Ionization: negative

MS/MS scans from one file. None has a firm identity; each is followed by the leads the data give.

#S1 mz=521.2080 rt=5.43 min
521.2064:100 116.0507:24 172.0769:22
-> Ion C32H29N2O5-, likely [M-H]- of C32H30N2O5; structure open. A better scan would help confirm this. Confidence 0.92.
Peak assignments: 116.0507: C8H6N-; 172.0769: C11H10NO-; 521.2064: C32H29N2O5- precursor

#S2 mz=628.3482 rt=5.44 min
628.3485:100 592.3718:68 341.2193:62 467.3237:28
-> Tentative composition C30H51ClN5O7-. Another ion of the same compound would help confirm this. Confidence 0.89.
Peak assignments: 341.2193: C16H29N4O4-; 467.3237: C24H43N4O5-; 592.3718: C30H50N5O7-; 628.3485: C30H51ClN5O7- precursor

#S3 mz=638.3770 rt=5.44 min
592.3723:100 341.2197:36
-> Composition C31H52N5O9-; not identified further. A better scan would help confirm this. Confidence 0.97.
Peak assignments: 341.2197: C16H29N4O4-; 592.3723: C30H50N5O7-

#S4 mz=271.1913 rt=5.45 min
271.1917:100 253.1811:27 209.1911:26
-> Ion C15H27O4-, likely [M-H]- of C15H28O4; structure open. Confidence 0.99.
Candidates for C15H28O4 [M-H]-, with the chance of each: 0.46 Pentadecanedioic acid, O=C(O)CCCCCCCCCCCCCC(=O)O; 0.04 2,6,10-trimethyldodecanedioic acid, CC(CCCC(C)CC(=O)O)CCCC(C)C(=O)O; 0.50 something else
Peak assignments: 209.1911: C14H25O-; 253.1811: C15H25O3-; 271.1917: C15H27O4- precursor

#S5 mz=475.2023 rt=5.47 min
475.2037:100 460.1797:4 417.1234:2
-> Tentative composition C31H27N2O3-. Confidence 0.54.
Candidates for C31H28N2O3 [M-H]-, with the chance of each: 0.08 CCN(CC)c1ccc2c(c1)Oc1cc(C)c(Nc3ccccc3)cc1C21OC(=O)c2ccccc21; 0.04 COc1ccc(N2C(=O)C3c4[nH]c5ccccc5c4C4CCC(c5ccccc5)CC4C3C2=O)cc1; 0.03 COc1ccc2[nH]c3c(c2c1)C1CCC(c2ccccc2)CC1C1C(=O)N(c2ccccc2)C(=O)C31; 0.85 something else
Peak assignments: 417.1234: C27H17N2O3-; 460.1797: C30H24N2O3-•; 475.2037: C31H27N2O3- precursor

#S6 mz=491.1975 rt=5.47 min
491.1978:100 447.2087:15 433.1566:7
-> Tentative composition C31H27N2O4-. A better scan would help confirm this. Confidence 0.76.
Peak assignments: 433.1566: C28H21N2O3-; 447.2087: C30H27N2O2-; 491.1978: C31H27N2O4- precursor

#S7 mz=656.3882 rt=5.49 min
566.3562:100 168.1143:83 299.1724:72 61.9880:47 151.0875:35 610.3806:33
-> Tentative composition C31H54N5O10-. Another ion of the same compound would help confirm this. Confidence 0.84.
Peak assignments: 151.0875: C8H11N2O-; 168.1143: C8H14N3O-; 299.1724: C13H23N4O4-; 566.3562: C28H48N5O7-; 610.3806: C30H52N5O8-

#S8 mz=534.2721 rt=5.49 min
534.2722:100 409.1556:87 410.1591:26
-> Ion C29H36N5O5-, likely [M-H]- of C29H37N5O5; structure open. A better scan would help confirm this. Confidence 0.90.
Peak assignments: 409.1556: C26H21N2O3-; 534.2722: C29H36N5O5- precursor

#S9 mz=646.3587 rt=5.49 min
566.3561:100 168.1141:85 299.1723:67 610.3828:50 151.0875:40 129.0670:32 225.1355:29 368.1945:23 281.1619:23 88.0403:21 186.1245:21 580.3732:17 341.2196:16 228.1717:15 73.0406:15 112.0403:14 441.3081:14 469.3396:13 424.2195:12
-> Ion C30H53ClN5O8-, likely [M+Cl]- of C30H53N5O8; structure open. Class: Peptidomimetics. Confidence 0.89.
Peak assignments: 73.0406: C2H5N2O-; 88.0403: C3H6NO2-; 112.0403: C5H6NO2-; 129.0670: C5H9N2O2-; 151.0875: C8H11N2O-; 168.1141: C8H14N3O-; 186.1245: C8H16N3O2-; 225.1355: C10H17N4O2-; 228.1717: C11H22N3O2-; 281.1619: C13H21N4O3-; 299.1723: C13H23N4O4-; 341.2196: C16H29N4O4-; 368.1945: C16H26N5O5-; 424.2195: C19H30N5O6-; 441.3081: C22H41N4O5-; 469.3396: C24H45N4O5-; 566.3561: C28H48N5O7-; 580.3732: C29H50N5O7-; 610.3828: C30H52N5O8-

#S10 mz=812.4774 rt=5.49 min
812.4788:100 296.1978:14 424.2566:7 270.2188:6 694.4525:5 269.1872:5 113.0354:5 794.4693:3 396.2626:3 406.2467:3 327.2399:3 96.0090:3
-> Low-mass fragments fit 113.0354 C4H5N2O2-, 96.0090 C4H2NO2-.

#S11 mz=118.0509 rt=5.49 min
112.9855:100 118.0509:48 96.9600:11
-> Tentative composition C4H8NO3-. Some main peaks are unassigned, so the spectrum may be mixed.

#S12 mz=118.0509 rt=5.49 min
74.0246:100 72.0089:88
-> C4H9NO3, seen as [M-H]-; assigned to threonine, CC(O)C(N)C(=O)O. Class: Carboxylic acids and derivatives. Confidence 0.93.
Candidates for C4H9NO3 [M-H]-, with the chance of each: 0.93 threonine, CC(O)C(N)C(=O)O; 0.07 something else
Peak assignments: 72.0089: C2H2NO2-; 74.0246: C2H4NO2- glycinate

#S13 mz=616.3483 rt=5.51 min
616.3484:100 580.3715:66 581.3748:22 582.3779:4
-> Ion C29H51ClN5O7-, likely [M+Cl]- of C29H51N5O7; structure open. Another ion of the same compound would help confirm this. Confidence 0.90.
Peak assignments: 580.3715: C29H50N5O7-; 616.3484: C29H51ClN5O7- precursor

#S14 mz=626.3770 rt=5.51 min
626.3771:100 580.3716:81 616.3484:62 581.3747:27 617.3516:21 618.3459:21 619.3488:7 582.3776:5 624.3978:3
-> Composition C30H52N5O9-; not identified further. A better scan would help confirm this.

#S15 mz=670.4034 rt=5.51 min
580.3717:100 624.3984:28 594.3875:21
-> Composition C32H56N5O10-; not identified further. Confidence 1.00.
Peak assignments: 580.3717: C29H50N5O7-; 594.3875: C30H52N5O7-; 624.3984: C31H54N5O8-

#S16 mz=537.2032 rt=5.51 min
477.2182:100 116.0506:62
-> Composition C32H29N2O6-; not identified further. A better scan would help confirm this. Confidence 0.95.
Peak assignments: 116.0506: C8H6N-
